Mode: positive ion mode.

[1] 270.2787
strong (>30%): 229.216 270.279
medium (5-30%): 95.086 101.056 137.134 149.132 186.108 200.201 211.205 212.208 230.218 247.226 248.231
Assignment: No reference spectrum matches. Formula: undetermined. Precursor loses C3H9N to 211.205. Observed at 449 s.

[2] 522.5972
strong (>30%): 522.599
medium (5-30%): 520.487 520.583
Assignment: Ion formula C36H76N+; adduct and structure open. A better scan would help confirm this. Observed at 696 s.

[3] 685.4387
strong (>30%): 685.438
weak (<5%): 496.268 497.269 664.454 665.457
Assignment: Best ion formula, uncertain: C42H63NaO4P+. Another ion of the same compound would help confirm this. Observed at 673 s.

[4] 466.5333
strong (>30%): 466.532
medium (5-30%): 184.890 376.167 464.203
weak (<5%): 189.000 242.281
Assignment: Best ion formula, uncertain: C32H68N+. A better scan would help confirm this. Observed at 639 s.

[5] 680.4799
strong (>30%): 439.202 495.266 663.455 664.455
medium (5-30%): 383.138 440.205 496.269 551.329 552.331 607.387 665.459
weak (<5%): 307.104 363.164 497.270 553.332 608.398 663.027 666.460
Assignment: Likely Tris(2,4-di-tert-butylphenyl)phosphate, CC(C)(C)c1ccc(OP(=O)(Oc2ccc(C(C)(C)C)cc2C(C)(C)C)Oc2ccc(C(C)(C)C)cc2C(C)(C)C)c(C(C)(C)C)c1 (C42H63O4P, [M+NH4]+). Class: Organic phosphoric acids and derivatives. Observed at 671 s.
Ranked candidates for C42H63O4P [M+NH4]+: 0.79 Tris(2,4-di-tert-butylphenyl)phosphate, CC(C)(C)c1ccc(OP(=O)(Oc2ccc(C(C)(C)C)cc2C(C)(C)C)Oc2ccc(C(C)(C)C)cc2C(C)(C)C)c(C(C)(C)C)c1 | 0.21 not listed
Annotated peaks: m/z 439.202 C26H32O4P+ | m/z 495.266 C30H40O4P+ | m/z 551.329 C34H48O4P+ | m/z 607.387 C38H56O4P+ loss of C4H11N | m/z 663.455 C42H64O4P+ loss of NH3

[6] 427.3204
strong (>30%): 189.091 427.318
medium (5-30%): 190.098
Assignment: Best ion formula, uncertain: C28H43O3+. A better scan would help confirm this. Observed at 642 s.
Annotated peaks: m/z 189.091 C12H13O2+ | m/z 190.098 C12H14O2+• | m/z 427.318 precursor

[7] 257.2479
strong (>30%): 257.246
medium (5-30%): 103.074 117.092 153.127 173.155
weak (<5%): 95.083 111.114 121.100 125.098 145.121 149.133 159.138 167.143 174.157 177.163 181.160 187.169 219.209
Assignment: Ion formula C16H33O2+; adduct and structure open. A better scan would help confirm this. Observed at 521 s.

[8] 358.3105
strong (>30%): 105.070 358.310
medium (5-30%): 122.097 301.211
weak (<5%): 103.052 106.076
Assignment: C24H40NO+; most likely C24H39NO as [M+H]+. No structure assigned. Observed at 523 s.
Annotated peaks: m/z 105.070 C8H9+ | m/z 122.097 C8H12N+ | m/z 358.310 precursor

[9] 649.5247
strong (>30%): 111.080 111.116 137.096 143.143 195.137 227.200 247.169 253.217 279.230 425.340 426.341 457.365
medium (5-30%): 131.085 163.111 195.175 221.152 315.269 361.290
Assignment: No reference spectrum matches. Formula: undetermined. Low-mass fragments fit 131.085 C10H11+, 111.116 C8H15+. Observed at 521 s.

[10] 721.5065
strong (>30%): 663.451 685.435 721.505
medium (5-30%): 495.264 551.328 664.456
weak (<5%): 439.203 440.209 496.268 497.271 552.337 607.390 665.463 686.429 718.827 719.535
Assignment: Best ion formula, uncertain: C44H70N2O4P+. Another ion of the same compound would help confirm this. Observed at 673 s.

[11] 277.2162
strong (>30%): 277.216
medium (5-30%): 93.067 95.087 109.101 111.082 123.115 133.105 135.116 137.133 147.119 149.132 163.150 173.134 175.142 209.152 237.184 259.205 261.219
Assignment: Ion formula C18H29O2+; adduct and structure open. A better scan would help confirm this. Observed at 337 s.

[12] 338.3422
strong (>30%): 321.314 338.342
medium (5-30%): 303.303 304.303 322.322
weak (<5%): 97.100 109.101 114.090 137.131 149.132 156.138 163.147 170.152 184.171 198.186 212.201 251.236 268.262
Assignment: A weak lead: FA 22:1 amide, C22H43NO, [M+H]+. Observed at 604 s.
Annotated peaks: m/z 109.101 C8H13+ | m/z 114.090 C6H12NO+ | m/z 149.132 C11H17+ | m/z 156.138 C9H18NO+ | m/z 163.147 C12H19+ | m/z 198.186 C12H24NO+ | m/z 212.201 C13H26NO+ | m/z 251.236 C17H31O+ loss of C5H13N | m/z 268.262 C17H34NO+ loss of C5H10 | m/z 303.303 C22H39+ loss of H2O + NH3 | m/z 321.314 C22H41O+ loss of NH3 | m/z 338.342 precursor

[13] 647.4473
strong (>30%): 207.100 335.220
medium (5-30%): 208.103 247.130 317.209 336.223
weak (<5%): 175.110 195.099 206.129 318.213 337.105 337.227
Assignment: Best ion formula, uncertain: C36H64NaO8+. Observed at 346 s.
Annotated peaks: m/z 207.100 C10H16NaO3+ | m/z 247.130 C13H20NaO3+

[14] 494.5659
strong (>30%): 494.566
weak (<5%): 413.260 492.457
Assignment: Best ion formula, uncertain: C34H72N+. A better scan would help confirm this. Observed at 597 s.

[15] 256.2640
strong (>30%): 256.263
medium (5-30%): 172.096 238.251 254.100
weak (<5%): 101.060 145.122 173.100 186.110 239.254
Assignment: Best ion formula, uncertain: C16H34NO+. Observed at 545 s.

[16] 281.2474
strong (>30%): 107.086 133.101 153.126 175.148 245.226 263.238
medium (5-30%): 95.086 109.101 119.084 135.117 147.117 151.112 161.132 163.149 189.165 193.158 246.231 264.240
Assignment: C18H33O2+; most likely C18H32O2 as [M+H]+. No structure assigned. Class: Fatty Acyls. Observed at 486 s.
Annotated peaks: m/z 95.086 C7H11+ | m/z 107.086 C8H11+ | m/z 109.101 C8H13+ | m/z 119.084 C9H11+ | m/z 133.101 C10H13+ | m/z 135.117 C10H15+ | m/z 147.117 C11H15+ | m/z 151.112 C10H15O+ | m/z 153.126 C10H17O+ | m/z 163.149 C12H19+ | m/z 193.158 C13H21O+ loss of C5H12O | m/z 245.226 C18H29+ loss of 2 H2O | m/z 263.238 C18H31O+ loss of H2O

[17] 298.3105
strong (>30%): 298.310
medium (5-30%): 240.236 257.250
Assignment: Best ion formula, uncertain: C19H40NO+. A better scan would help confirm this. Observed at 590 s.

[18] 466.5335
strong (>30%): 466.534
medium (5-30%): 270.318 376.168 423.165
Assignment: Best ion formula, uncertain: C32H68N+. A better scan would help confirm this. Observed at 609 s.

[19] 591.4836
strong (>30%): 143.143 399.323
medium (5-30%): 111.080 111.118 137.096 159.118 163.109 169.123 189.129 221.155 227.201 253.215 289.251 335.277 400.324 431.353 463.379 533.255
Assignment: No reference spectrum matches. Formula: undetermined. Low-mass fragments fit 111.118 C8H15+. Observed at 512 s.

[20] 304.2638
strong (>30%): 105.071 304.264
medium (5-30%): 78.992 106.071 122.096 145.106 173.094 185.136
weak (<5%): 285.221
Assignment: Best ion formula, uncertain: C20H34NO+. A better scan would help confirm this. Observed at 442 s.
Ranked candidates for C20H33NO [M+H]+: 0.12 COC1CCC2(C)C(=CCC3C2CCC2(C)C(N)CCC32)C1 | 0.11 CNC1CCC2C3CCC4CC(O)C=CC4(C)C3CCC12C | 0.06 CNC1CCC2C3CCC4=CC(O)CCC4(C)C3CCC12C | 0.05 CN1CCCC2C3CC=C4CC(O)CCC4(C)C3CCC21C | 0.66 not listed
Annotated peaks: m/z 105.071 C8H9+ | m/z 122.096 C8H12N+ | m/z 304.264 precursor

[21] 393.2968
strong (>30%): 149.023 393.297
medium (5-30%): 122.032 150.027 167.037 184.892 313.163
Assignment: Ion formula C22H42NaO4+; adduct and structure open. Another ion of the same compound would help confirm this. Observed at 598 s.

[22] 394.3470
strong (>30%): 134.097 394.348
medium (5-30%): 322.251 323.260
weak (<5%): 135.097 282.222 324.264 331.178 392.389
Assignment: Likely DODPA, CC(C)(C)CC(C)(C)c1ccc(Nc2ccc(C(C)(C)CC(C)(C)C)cc2)cc1 (C28H43N, [M+H]+). Class: Benzene and substituted derivatives. Observed at 659 s.
Ranked candidates for C28H43N [M+H]+: 0.71 DODPA, CC(C)(C)CC(C)(C)c1ccc(Nc2ccc(C(C)(C)CC(C)(C)C)cc2)cc1 | 0.12 CCCCCC(C)(C)c1ccc(Nc2ccc(C(C)(C)CCCCC)cc2)cc1 | 0.04 CCC(C)(C)C(C)(C)c1ccc(Nc2ccc(C(C)(C)C(C)(C)CC)cc2)cc1 | 0.13 not listed
Annotated peaks: m/z 134.097 C9H12N+ | m/z 282.222 C20H28N+ from *c1ccc(Nc2ccc(C(C)(C)CC(C)(C)C)cc2)cc1 | m/z 322.251 C23H32N+ from *C(C)(C)c1ccc(Nc2ccc(C(C)(C)CC(C)(C)C)cc2)cc1 | m/z 323.260 C23H33N+• | m/z 394.348 precursor

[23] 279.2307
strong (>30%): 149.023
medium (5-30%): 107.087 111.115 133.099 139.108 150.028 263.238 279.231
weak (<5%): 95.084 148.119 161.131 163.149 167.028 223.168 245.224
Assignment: Best ion formula, uncertain: C18H31O2+. A better scan would help confirm this. Much of the strong signal is not assigned to this ion. Observed at 371 s.

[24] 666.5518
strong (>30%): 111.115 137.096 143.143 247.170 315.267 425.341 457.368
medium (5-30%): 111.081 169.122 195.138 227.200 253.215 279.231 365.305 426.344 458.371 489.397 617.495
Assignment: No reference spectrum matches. Formula: undetermined. Low-mass fragments fit 111.081 C7H11O+. Observed at 524 s.

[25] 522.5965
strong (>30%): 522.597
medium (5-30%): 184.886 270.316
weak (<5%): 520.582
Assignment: Ion formula C36H76N+; adduct and structure open. Observed at 634 s.

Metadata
Organism or sample type: Cyanobacteria
Mass spectrometer: maXis
Study design: A library of fractions from cyanobacterial collections was profiled by LC-MS/MS for natural product discovery on plates 32, 33 and 34. Runs are fractions of different collections plus solvent blanks; no experimental groups are compared.
Title: Cyanobacteria Plate 32 33 34
